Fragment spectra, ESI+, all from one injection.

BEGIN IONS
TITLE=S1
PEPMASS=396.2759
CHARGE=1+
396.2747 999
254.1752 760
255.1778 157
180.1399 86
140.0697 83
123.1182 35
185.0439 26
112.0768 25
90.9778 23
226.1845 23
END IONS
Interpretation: Best ion formula, uncertain: C22H38NO5+. Confidence 0.75. tR 3.5 min.
Possible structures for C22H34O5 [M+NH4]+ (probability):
- 10% Pleuromutilin, C=CC1(C)CC(OC(=O)CO)C2(C)C(C)CCC3(CCC(=O)C32)C(C)C1O
- 90% other

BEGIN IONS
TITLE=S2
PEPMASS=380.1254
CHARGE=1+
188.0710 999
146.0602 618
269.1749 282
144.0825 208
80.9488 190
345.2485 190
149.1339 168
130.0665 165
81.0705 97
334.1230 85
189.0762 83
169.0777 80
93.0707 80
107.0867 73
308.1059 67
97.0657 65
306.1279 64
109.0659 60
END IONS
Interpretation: By mass alone: 97.0657 C6H9O+, 93.0707 C7H9+, 81.0705 C6H9+. tR 3.5 min.

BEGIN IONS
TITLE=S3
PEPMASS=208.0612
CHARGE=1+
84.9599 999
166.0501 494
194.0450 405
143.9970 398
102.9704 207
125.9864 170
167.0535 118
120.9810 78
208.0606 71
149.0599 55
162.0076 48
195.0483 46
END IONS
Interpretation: Likely calcium adduct ion: CaC4H14N3O4+. Confidence 0.65. tR 3.5 min.

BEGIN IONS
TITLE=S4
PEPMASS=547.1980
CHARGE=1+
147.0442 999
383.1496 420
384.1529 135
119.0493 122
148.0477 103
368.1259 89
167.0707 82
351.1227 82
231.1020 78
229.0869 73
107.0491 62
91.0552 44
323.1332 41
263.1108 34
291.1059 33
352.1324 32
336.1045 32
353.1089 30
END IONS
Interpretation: Fragment formulas: 383.1496 C22H23O6+, 351.1227 C21H19O5+, 231.1020 C14H15O3+, 167.0707 C9H11O3+, 147.0442 C9H7O2+, 119.0493 C8H7O+. Ion C31H31O9+, likely [M+H]+ of C31H30O9; structure open. Confidence 0.75. tR 3.6 min.

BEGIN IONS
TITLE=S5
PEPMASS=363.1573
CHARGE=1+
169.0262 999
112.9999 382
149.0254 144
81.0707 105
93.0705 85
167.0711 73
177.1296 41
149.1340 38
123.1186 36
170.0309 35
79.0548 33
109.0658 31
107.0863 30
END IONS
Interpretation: By mass alone: 93.0705 C7H9+, 81.0707 C6H9+. tR 3.6 min.

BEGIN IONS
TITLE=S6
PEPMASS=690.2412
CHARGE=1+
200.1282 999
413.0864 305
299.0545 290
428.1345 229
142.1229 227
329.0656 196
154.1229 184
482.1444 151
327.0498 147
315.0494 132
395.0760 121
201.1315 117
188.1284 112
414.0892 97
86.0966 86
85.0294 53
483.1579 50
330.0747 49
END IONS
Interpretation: By mass alone: 86.0966 C5H12N+, 85.0294 C4H5O2+. Tentative formulas, best first: C33H40NO15+ (score 0.25, explains 93%). tR 3.6 min.

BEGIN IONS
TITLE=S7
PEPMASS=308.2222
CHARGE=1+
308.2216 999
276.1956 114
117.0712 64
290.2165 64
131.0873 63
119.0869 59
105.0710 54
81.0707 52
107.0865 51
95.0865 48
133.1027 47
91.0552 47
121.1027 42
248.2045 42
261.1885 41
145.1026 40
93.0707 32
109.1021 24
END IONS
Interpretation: Losses from the precursor: CH4O to 276.1956. Best ion formula, uncertain: C18H30NO3+. This scan alone may not settle the call. tR 3.6 min.

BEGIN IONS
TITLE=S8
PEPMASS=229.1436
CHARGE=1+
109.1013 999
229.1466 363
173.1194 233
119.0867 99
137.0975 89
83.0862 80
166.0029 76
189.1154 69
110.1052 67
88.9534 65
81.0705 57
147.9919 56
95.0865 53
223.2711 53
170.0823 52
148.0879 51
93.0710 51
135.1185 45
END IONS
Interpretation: Best ion formula, uncertain: C12H21O4+. Another ion of the same compound would help confirm this. Confidence 0.84. tR 3.7 min.

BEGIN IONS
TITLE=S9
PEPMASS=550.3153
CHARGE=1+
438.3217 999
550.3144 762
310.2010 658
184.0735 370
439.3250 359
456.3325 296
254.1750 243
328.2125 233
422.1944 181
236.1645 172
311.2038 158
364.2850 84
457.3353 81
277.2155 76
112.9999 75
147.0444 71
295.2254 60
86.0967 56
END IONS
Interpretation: Best ion formula, uncertain: C26H49NO9P+. Confidence 0.76. tR 3.7 min.

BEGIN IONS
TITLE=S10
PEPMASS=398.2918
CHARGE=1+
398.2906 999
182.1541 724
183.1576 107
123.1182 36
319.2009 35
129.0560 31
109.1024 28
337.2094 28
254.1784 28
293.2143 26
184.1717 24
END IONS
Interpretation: Tentative formulas, best first: C22H40NO5+ (score 0.20, explains 50%). tR 3.7 min.

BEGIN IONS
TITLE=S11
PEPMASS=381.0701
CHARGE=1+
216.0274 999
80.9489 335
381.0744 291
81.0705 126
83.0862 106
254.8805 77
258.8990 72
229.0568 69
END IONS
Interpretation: By mass alone: 83.0862 C6H11+, 81.0705 C6H9+. tR 3.8 min.

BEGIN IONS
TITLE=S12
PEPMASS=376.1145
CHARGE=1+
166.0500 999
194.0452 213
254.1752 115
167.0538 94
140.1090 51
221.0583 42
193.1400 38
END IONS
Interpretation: Tentative formulas, best first: C15H20F2N3O4S+ (score 0.46, explains 79%). tR 3.8 min.

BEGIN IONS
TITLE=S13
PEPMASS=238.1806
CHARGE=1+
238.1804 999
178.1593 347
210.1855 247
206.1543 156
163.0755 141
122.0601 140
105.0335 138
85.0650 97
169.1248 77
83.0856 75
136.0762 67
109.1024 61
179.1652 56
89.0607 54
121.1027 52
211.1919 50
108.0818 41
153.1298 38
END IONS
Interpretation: Losses from the precursor: CO to 210.1855, CH4O to 206.1543, C2H4O2 to 178.1593. Ion C14H24NO2+, likely [M+H]+ of C14H23NO2; structure open. Confidence 0.77. tR 3.8 min.

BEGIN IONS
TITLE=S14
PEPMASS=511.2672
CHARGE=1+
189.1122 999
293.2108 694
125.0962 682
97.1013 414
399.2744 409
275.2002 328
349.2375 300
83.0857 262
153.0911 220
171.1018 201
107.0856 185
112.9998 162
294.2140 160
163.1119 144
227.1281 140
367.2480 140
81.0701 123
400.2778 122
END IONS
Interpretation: By mass alone: 107.0856 C8H11+, 97.1013 C7H13+, 83.0857 C6H11+. tR 3.8 min.

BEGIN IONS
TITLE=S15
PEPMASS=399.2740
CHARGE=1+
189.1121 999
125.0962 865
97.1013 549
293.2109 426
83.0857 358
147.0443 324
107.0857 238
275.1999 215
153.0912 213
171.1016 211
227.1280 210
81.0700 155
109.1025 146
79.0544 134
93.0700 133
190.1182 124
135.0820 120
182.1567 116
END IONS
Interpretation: By mass alone: 107.0857 C8H11+, 97.1013 C7H13+, 83.0857 C6H11+. Tentative formulas, best first: C22H39O6+ (score 0.45, explains 78%). tR 3.8 min.

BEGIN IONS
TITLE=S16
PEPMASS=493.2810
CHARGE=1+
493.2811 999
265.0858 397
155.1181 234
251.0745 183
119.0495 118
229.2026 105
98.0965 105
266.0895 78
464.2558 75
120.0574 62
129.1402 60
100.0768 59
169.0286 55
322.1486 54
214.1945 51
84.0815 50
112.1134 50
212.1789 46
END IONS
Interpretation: Tentatively O=C1CC2NCCCNCCCCN(CCCN1)C(=O)C1c3c(cccc32)OC1c1ccc(O)cc1 or a related isomer (C28H36N4O4, [M+H]+). Confidence 0.51. tR 3.8 min.
Possible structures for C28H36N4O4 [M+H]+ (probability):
- 27% O=C1C2c3cc(ccc3OC2c2ccc(O)cc2)C2CC(O)=NCCCN1CCCCNCCCN2
- 15% O=C1CC2NCCCNCCCCN(CCCN1)C(=O)C=Cc1ccc(O)c(c1)Oc1ccc2cc1
- 14% O=C1CC2NCCCNCCCCN(CCCN1)C(=O)C1c3c(cccc32)OC1c1ccc(O)cc1
- 44% other

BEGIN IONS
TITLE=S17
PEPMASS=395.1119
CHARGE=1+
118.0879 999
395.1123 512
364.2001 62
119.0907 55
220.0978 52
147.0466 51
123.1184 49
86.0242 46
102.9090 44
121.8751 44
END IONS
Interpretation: Best ion formula, uncertain: C20H20NaO7+. Another ion of the same compound would help confirm this. tR 3.9 min.

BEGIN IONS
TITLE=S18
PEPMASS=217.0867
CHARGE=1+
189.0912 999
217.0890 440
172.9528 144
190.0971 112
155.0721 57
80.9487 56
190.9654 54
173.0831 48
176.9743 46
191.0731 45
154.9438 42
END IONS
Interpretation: Losses from the precursor: CO to 189.0912. Ion formula C13H13O3+; adduct and structure open. This scan alone may not settle the call. Confidence 0.98. tR 3.9 min.

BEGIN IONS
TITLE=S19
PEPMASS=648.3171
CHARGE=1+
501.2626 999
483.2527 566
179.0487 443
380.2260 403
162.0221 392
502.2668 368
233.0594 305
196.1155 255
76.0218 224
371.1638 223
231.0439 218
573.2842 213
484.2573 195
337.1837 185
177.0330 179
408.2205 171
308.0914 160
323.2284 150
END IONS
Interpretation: Losses from the precursor: C2H5NO2 to 573.2842. tR 3.9 min.

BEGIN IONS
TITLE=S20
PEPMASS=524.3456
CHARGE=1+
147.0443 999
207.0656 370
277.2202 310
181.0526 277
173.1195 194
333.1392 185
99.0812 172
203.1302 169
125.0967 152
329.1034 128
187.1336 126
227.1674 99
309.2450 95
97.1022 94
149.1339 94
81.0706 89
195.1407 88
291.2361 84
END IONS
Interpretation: By mass alone: 125.0967 C8H13O+, 99.0812 C6H11O+, 97.1022 C7H13+. tR 3.9 min.

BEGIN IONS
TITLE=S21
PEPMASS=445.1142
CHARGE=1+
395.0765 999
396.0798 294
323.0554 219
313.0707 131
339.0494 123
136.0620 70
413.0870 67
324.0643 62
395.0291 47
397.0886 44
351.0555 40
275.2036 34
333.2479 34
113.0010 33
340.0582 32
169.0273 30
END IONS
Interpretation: Losses from the precursor: C5H8O4 to 313.0707. Peaks explained: 395.0765 C21H15O8+, 339.0494 C18H11O7+, 323.0554 C18H11O6+, 313.0707 C17H13O6+. Best ion formula, uncertain: C22H21O10+. Confidence 0.68. tR 3.9 min.

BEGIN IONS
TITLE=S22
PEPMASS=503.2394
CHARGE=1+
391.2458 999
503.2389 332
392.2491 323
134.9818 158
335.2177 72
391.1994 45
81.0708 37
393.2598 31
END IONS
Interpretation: Best ion formula, uncertain: C22H41NaO9P+. Confidence 0.66. tR 4.0 min.

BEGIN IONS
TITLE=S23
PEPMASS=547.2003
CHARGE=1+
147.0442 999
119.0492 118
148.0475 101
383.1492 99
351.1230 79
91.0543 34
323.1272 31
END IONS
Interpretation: Best ion formula, uncertain: C31H31O9+. This scan alone may not settle the call. Confidence 0.56. tR 4.0 min.

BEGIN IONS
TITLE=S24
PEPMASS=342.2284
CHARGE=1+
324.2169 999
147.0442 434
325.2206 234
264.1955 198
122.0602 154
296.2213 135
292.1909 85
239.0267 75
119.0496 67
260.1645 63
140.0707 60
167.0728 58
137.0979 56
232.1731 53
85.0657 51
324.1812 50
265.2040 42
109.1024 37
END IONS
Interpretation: Losses from the precursor: H2O to 324.2169, CH2O2 to 296.2213. By mass alone: 85.0657 C5H9O+. tR 4.0 min.

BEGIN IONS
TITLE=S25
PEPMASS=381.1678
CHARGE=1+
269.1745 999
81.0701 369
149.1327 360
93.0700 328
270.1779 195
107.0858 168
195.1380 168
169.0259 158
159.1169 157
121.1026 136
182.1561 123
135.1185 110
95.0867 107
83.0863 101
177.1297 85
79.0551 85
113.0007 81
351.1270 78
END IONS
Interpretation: Best ion formula, uncertain: C21H26NaO5+. This spectrum alone may not be enough to confirm it. Confidence 0.57. tR 4.0 min.

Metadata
Organism or sample type: Zea mays
Mass spectrometer: Q-Exactive
Study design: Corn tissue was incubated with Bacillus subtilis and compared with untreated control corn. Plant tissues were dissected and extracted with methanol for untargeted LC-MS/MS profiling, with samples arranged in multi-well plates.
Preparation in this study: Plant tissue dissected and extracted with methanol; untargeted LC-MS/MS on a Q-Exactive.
Material: corn plant tissue
Treatment: untreated control
Extract: methanol
Title: Corn-Bacillus Interaction V
Repository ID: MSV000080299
